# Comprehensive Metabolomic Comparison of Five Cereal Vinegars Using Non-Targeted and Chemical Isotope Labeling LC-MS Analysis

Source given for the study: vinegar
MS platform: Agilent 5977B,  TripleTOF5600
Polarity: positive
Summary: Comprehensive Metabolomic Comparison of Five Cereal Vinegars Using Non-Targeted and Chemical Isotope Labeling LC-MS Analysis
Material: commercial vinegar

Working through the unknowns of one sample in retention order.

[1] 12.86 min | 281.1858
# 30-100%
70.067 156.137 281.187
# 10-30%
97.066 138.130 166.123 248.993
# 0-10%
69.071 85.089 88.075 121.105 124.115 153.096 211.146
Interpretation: Ion formula probably C15H25N2O3+. The call may need more than this one scan. Estimated probability 0.73.
Fragment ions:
281.187 C15H25N2O3+ precursor
211.146 C11H19N2O2+ loss of C4H6O
166.123 C10H16NO+
156.137 C9H18NO+
97.066 C6H9O+
88.075 C4H10NO+
69.071 C5H9+

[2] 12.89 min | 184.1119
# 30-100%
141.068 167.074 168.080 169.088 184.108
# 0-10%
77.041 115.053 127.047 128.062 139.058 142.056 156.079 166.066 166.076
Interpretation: Tentative formulas, best first: C13H14N+ (53% of fragment height). The first would be C13H13N as [M+H]+.

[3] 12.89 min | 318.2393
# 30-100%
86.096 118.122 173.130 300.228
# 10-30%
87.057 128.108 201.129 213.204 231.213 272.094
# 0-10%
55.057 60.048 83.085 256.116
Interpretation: Likely formula C15H31N3O4 ([M+H]+, ion C15H32N3O4+). Estimated probability 0.85.
Fragment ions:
300.228 C15H30N3O3+ loss of H2O
173.130 C8H17N2O2+
128.108 C7H14NO+
118.122 C6H16NO+
87.057 C3H7N2O+
86.096 C5H12N+

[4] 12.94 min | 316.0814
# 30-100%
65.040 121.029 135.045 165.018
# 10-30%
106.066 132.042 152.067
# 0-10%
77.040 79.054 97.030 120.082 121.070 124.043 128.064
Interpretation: Likely formula C16H13NO6 ([M+H]+, ion C16H14NO6+). Estimated probability 0.84.
Fragment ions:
165.018 C8H5O4+
135.045 C8H7O2+
121.029 C7H5O2+
120.082 C8H10N+
106.066 C7H8N+
79.054 C6H7+

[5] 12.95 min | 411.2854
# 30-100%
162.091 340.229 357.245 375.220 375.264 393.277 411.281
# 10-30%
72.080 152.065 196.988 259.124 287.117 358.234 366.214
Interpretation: Ion formula probably C22H39N2O5+. A better scan would help confirm this. Estimated probability 0.74.
Fragment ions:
393.277 C22H37N2O4+ loss of H2O
375.264 C22H35N2O3+ loss of 2 H2O
340.229 C22H30NO2+ loss of H9NO3
162.091 C10H12NO+
72.080 C4H10N+

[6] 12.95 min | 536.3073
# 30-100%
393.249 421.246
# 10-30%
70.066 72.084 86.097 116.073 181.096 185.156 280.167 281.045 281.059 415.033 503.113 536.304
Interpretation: Likely formula C26H41N5O7 ([M+H]+, ion C26H42N5O7+). Estimated probability 0.83.
Fragment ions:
536.304 C26H42N5O7+ precursor
421.246 C21H33N4O5+
393.249 C20H33N4O4+
181.096 C9H13N2O2+
86.097 C5H12N+
70.066 C4H8N+
Possible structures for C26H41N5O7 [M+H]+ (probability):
CCC(C)C(NC(=O)C(NC(=O)C1CCCN1C(=O)C1CCC(=O)N1)C(C)C)C(=O)N1CCCC1C(=O)O (in silico) 0.11
other 0.89

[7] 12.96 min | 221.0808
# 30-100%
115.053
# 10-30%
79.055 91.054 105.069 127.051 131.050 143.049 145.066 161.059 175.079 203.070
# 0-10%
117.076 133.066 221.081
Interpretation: By mass alone: 91.054 C7H7+, 79.055 C6H7+. Commonly read as 91.054 (benzyl or tropylium), though other structures fit.

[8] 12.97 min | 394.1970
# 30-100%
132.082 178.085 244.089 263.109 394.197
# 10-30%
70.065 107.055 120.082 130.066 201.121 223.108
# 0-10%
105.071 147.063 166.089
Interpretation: Ion formula probably C19H28N3O6+. A better scan would help confirm this. Estimated probability 0.70.
Fragment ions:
394.197 C19H28N3O6+ precursor
244.089 C18H12O+•
223.108 C11H15N2O3+
132.082 C9H10N+
130.066 C9H8N+
120.082 C8H10N+
105.071 C8H9+
70.065 C4H8N+
Possible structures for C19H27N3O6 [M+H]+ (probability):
Asp-Phe-Ile, CCC(C)C(NC(=O)C(Cc1ccccc1)NC(=O)C(N)CC(=O)O)C(=O)O 0.11
Leu-Phe-Asp, CC(C)CC(N)C(=O)NC(Cc1ccccc1)C(=O)NC(CC(=O)O)C(=O)O 0.07
Phe-Asp-Ile, CCC(C)C(NC(=O)C(CC(=O)O)NC(=O)C(N)Cc1ccccc1)C(=O)O 0.05
Asp-Phe-Leu, CC(C)CC(NC(=O)C(Cc1ccccc1)NC(=O)C(N)CC(=O)O)C(=O)O 0.04
Phe-Leu-Asp, CC(C)CC(NC(=O)C(N)Cc1ccccc1)C(=O)NC(CC(=O)O)C(=O)O 0.04
other 0.69
